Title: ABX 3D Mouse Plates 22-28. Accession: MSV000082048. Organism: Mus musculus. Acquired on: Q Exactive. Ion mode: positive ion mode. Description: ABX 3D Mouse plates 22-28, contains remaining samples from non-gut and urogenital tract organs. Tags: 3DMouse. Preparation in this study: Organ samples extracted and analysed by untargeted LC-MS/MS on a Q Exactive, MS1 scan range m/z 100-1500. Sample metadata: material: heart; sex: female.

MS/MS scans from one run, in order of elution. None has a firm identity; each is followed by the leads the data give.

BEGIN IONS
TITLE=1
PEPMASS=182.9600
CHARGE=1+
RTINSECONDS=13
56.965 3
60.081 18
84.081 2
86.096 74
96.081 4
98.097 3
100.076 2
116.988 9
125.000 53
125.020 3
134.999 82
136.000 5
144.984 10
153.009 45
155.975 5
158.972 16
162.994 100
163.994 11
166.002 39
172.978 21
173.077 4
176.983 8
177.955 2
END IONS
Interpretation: Likely inorganic or metal-containing ion. This scan alone may not settle the call.

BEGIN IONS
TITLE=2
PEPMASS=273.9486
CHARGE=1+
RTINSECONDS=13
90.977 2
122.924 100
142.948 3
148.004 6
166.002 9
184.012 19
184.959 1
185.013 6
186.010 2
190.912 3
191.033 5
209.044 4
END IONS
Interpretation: Likely inorganic or metal-containing ion. This scan alone may not settle the call.

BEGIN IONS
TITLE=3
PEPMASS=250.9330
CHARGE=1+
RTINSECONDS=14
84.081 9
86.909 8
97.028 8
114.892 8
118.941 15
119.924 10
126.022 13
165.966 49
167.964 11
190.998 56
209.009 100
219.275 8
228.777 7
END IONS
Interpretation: Unassigned.
